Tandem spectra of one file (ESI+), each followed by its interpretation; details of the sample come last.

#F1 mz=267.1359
56.050 12 C3H6N+
70.065 5 C4H8N+
72.081 55 C4H10N+
74.060 100 C3H8NO+
84.045 4 C4H6NO+
84.081 19 C5H10N+
86.097 18 C5H12N+
120.081 53 C8H10N+
122.071 14
137.060 35 C8H9O2+
166.086 65 C9H12NO2+
167.090 9
179.070 15 C10H11O3+ loss of C3H8N2O
220.907 4
221.129 13 C12H17N2O2+ loss of CH2O2
250.144 70
251.146 10
267.134 23 C13H19N2O4+ precursor
Annotation: [M+H]+ of C13H18N2O4; probably H-Thr-Phe-OH, CC(O)C(N)C(=O)NC(Cc1ccccc1)C(=O)O or a near isomer. Confidence 0.80. RT 1.0 min.
Structure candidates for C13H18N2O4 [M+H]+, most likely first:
H-Thr-Phe-OH, CC(O)C(N)C(=O)NC(Cc1ccccc1)C(=O)O (80%)
none of these (20%)

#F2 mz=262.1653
57.070 19 C4H9+
72.045 11 C3H6NO+
72.081 11 C4H10N+
84.081 22 C5H10N+
86.097 69 C5H12N+
120.081 6 C8H10N+
132.081 5 C9H10N+
136.076 10 C8H10NO+
144.081 10 C10H10N+
146.060 36 C9H8NO+
184.133 12 C10H18NO2+ loss of C2H6O3
188.071 65
202.144 100 C10H20NO3+ loss of C2H4O2
203.146 11
205.123 11
216.032 5
217.097 6
262.165 46 C12H24NO5+ precursor
Annotation: Composition C12H24NO5+; not identified further. A better scan would help confirm this. Confidence 0.92. RT 1.0 min.

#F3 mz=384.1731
70.065 10 C4H8N+
72.081 5 C4H10N+
84.081 17 C5H10N+
86.097 5 C5H12N+
103.030 4
110.071 17 C5H8N3+
116.070 5 C5H10NO2+
213.124 5
217.899 4
314.795 4
320.161 26
338.170 72 C14H25N3NaO5+ loss of CH2O2
339.174 11
343.875 5
384.175 100 C15H27N3NaO7+ precursor
Annotation: Tentative composition C15H27N3NaO7+. This spectrum alone may not be enough to confirm it. Confidence 0.65. RT 1.0 min.

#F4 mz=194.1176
58.066 16 C3H8N+
107.049 1
135.044 45 C8H7O2+ loss of C3H9N
136.048 4
138.067 2
141.970 1
169.974 1
170.974 3
194.118 100 C11H16NO2+ precursor
Annotation: Ion C11H16NO2+, likely [M]+ of C11H16NO2; structure open. Confidence 0.86. RT 1.0 min.
Structure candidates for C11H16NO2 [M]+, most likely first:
(4-carboxyphenyl)methyl-trimethylazanium, C[N+](C)(C)Cc1ccc(C(=O)O)cc1 (56%)
(3-carboxyphenyl)methyl-trimethylazanium, C[N+](C)(C)Cc1cccc(C(=O)O)c1 (6%)
none of these (38%)

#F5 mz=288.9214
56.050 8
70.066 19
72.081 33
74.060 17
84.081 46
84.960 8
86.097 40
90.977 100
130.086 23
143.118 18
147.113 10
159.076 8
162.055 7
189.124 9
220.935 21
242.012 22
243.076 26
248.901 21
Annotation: Small ions: 86.097 C5H12N+, 84.081 C5H10N+, 74.060 C3H8NO+, 72.081 C4H10N+, 70.066 C4H8N+, 56.050 C3H6N+. Commonly read as 86.097 (leucine or isoleucine immonium), 84.081 (lysine or pipecolate immonium), 70.066 (proline immonium), though other structures fit. No formula scored well. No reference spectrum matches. RT 1.0 min.

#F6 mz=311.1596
69.070 3 C5H9+
70.065 14 C4H8N+
72.081 17 C4H10N+
84.081 32 C5H10N+
86.096 12 C5H12N+
110.071 13
116.070 3 C5H10NO2+
120.081 3 C8H10N+
126.092 5 C7H12NO+
129.102 3 C6H13N2O+
130.086 13 C6H12NO2+
136.076 2 C8H10NO+
140.071 22 C7H10NO2+
156.077 7
266.187 9
269.149 3 C13H21N2O4+ loss of C2H2O
295.129 2 C14H19N2O5+ loss of CH4
311.159 100 C15H23N2O5+ precursor
Annotation: Tentative composition C15H23N2O5+. Confidence 0.72. RT 1.0 min.

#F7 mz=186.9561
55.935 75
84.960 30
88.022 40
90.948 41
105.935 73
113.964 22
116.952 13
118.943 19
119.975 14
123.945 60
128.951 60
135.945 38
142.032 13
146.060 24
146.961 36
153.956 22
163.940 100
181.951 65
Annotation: Reads as inorganic or metal-containing ion. Confidence 0.80. RT 1.1 min.

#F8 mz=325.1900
70.066 100 C4H8N+
72.081 9 C4H10N+
84.044 7 C4H6NO+
84.081 30 C5H10N+
85.029 21 C4H5O2+
85.040 12 C3H5N2O+
86.097 21 C5H12N+
113.071 12 C5H9N2O+
116.070 11 C5H10NO2+
120.080 7 C8H10N+
136.075 7 C8H10NO+
137.060 20 C8H9O2+
162.055 9 C9H8NO2+
194.067 11
213.123 12 C10H17N2O3+
248.129 10 C14H18NO3+ loss of CH7N3O
307.176 24 C15H23N4O3+ loss of H2O
325.187 93 C15H25N4O4+ precursor
Annotation: Tentative composition C15H25N4O4+. Confidence 0.75. RT 1.1 min.

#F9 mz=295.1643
69.070 8 C5H9+
70.065 6 C4H8N+
72.081 3
84.045 7 C4H6NO+
84.081 14 C5H10N+
86.097 100 C5H12N+
87.100 5
100.076 3
120.081 20 C8H10N+
129.102 3
130.086 6 C6H12NO2+
147.114 5 C6H15N2O2+
166.086 17 C9H12NO2+
182.081 6 C9H12NO3+
197.127 3
231.112 8 C13H15N2O2+ loss of C2H8O2
277.117 7
295.165 8 C15H23N2O4+ precursor
Annotation: [M+H]+ of C15H22N2O4; a weak lead is H-Leu-Tyr-OH, CC(C)CC(N)C(=O)NC(Cc1ccc(O)cc1)C(=O)O or something close to it. Class: Carboxylic acids and derivatives. Confidence 0.54. RT 1.1 min.
Structure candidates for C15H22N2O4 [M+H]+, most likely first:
H-Leu-Tyr-OH, CC(C)CC(N)C(=O)NC(Cc1ccc(O)cc1)C(=O)O (54%)
Ile-Tyr, CCC(C)C(N)C(=O)NC(Cc1ccc(O)cc1)C(=O)O (11%)
none of these (35%)

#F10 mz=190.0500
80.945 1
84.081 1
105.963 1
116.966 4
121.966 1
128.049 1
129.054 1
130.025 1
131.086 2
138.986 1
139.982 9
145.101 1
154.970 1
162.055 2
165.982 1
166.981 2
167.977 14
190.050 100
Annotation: Tentative composition C10H8NO3+. RT 1.1 min.

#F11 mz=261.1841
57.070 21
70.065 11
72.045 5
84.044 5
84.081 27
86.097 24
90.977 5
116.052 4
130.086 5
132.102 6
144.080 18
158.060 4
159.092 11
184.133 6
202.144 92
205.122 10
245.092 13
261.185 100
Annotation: Neutral losses: C4H8 to 205.122. Small ions: 86.097 C5H12N+, 84.081 C5H10N+, 70.065 C4H8N+, 57.070 C4H9+. Commonly read as 86.097 (leucine or isoleucine immonium), 84.081 (lysine or pipecolate immonium), though other structures fit. No formula scored well. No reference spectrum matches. RT 1.1 min.

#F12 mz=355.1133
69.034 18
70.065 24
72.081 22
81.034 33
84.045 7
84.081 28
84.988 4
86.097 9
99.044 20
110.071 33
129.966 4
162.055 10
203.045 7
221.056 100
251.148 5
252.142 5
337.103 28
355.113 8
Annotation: Neutral losses: H2O to 337.103. Small ions: 86.097 C5H12N+, 84.081 C5H10N+, 84.045 C4H6NO+, 72.081 C4H10N+, 70.065 C4H8N+. Commonly read as 84.081 (lysine or pipecolate immonium), 70.065 (proline immonium), though other structures fit. No formula scored well. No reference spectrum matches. RT 1.1 min.

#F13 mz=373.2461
70.065 16 C4H8N+
72.081 7 C4H10N+
84.045 15 C4H6NO+
84.081 7 C5H10N+
86.097 85 C5H12N+
101.071 7 C4H9N2O+
110.071 4
130.050 55 C5H8NO3+
147.076 100 C5H11N2O3+
148.080 3
199.180 33 C11H23N2O+
203.103 5 C8H15N2O4+
227.175 5 C12H23N2O2+
240.134 12 C11H18N3O3+
260.161 6 C11H22N3O4+
273.808 3
275.707 3
337.100 3
Annotation: [M+H]+ of C17H32N4O5; a weak lead is Ile-Ile-Gln, CCC(C)C(N)C(=O)NC(C(=O)NC(CCC(N)=O)C(=O)O)C(C)CC or something close to it. A better scan would help confirm this. Confidence 0.51. RT 1.1 min.
Structure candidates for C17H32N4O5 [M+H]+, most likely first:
Ile-Ile-Gln, CCC(C)C(N)C(=O)NC(C(=O)NC(CCC(N)=O)C(=O)O)C(C)CC (10%)
Ile-Leu-Gln, CCC(C)C(N)C(=O)NC(CC(C)C)C(=O)NC(CCC(N)=O)C(=O)O (3%)
Leu-Leu-Gln, CC(C)CC(N)C(=O)NC(CC(C)C)C(=O)NC(CCC(N)=O)C(=O)O (3%)
none of these (84%)

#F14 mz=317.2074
70.066 14 C4H8N+
72.081 6 C4H10N+
82.065 13 C5H8N+
84.081 100 C5H10N+
85.084 6
86.097 9 C5H12N+
98.096 19 C6H12N+
116.071 5 C5H10NO2+
128.071 58 C6H10NO2+
129.074 3
130.086 52 C6H12NO2+
131.090 3
142.086 21 C7H12NO2+
147.113 8 C6H15N2O2+
186.076 10 C8H12NO4+
203.103 33 C8H15N2O4+
204.106 2
317.207 30 C15H29N2O5+ precursor
Annotation: Ion C15H29N2O5+, likely [M+H]+ of C15H28N2O5; structure open. Class: Carboxylic acids and derivatives. Confidence 0.87. RT 1.2 min.

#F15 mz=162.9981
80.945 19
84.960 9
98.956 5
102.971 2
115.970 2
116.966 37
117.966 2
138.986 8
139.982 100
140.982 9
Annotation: Reads as inorganic or metal-containing ion. Confidence 0.80. RT 1.2 min.

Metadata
Organism or sample type: Mus musculus
MS platform: Q Exactive
Preparation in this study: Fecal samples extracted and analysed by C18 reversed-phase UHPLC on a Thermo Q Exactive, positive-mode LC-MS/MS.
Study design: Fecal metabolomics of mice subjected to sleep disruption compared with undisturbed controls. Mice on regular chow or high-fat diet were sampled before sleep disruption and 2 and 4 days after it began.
Sample metadata: latitude and longitude as deposited: 42.06 N, 87.67 W; time: before sleep disruption; medium: regular chow diet; strain: C57BL/6N; method: C18 RP UHPLC, Q Exactive, positive mode; treatment: sleep disruption; material: feces
Study: ONR MouseStudy
Accession: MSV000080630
